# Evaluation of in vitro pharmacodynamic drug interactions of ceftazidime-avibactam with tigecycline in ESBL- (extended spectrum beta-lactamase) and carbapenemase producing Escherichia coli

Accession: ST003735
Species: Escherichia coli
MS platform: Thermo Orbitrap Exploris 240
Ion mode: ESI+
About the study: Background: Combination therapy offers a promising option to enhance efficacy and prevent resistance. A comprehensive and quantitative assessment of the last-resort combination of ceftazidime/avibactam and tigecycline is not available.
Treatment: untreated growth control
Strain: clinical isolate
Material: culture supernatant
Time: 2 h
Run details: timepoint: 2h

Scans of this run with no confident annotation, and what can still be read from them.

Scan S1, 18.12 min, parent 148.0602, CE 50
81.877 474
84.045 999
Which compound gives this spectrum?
Ion C5H10NO4+, likely [M+H]+ of C5H9NO4; structure open. Class: Carboxylic acids and derivatives. This scan alone may not settle the call. (p = 0.78) The spectrum may be mixed.
Peaks:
- m/z 84.045 C4H6NO+
Ranked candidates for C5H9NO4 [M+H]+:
- glutamic acid, NC(CCC(=O)O)C(=O)O, p=0.36
- 4-Hydroxyglutamate semialdehyde, NC(CC(O)C=O)C(=O)O, p=0.06
- 2-amino-3-(3-hydroxyoxiran-2-yl)propanoic acid, NC(CC1OC1O)C(=O)O, p=0.03
- not listed, p=0.55

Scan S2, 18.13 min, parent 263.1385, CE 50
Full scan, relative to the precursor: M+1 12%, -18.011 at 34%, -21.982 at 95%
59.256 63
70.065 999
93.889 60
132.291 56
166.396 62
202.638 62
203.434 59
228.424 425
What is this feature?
Ion C14H19N2O3+, likely [M+H]+ of C14H18N2O3; structure open. This scan alone may not settle the call. (p = 0.91).
Peaks:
- m/z 70.065 C4H8N+
Ranked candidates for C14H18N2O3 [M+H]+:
- Prolylyphenylalanine, O=C(O)C(Cc1ccccc1)NC(=O)C1CCCN1, p=0.29
- not listed, p=0.71

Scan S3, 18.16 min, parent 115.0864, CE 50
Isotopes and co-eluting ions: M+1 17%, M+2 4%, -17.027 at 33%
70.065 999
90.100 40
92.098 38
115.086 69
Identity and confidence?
Ion C5H11N2O+, likely [M+H]+ of C5H10N2O; structure open. Class: Carboxylic acids and derivatives. (p = 0.83).
Peaks:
- m/z 70.065 C4H8N+
- m/z 115.086 C5H11N2O+ precursor
Ranked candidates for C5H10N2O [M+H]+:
- prolinamide, NC(=O)C1CCCN1, p=0.30
- 3-aminopiperidin-2-one, NC1CCCNC1=O, p=0.03
- not listed, p=0.67
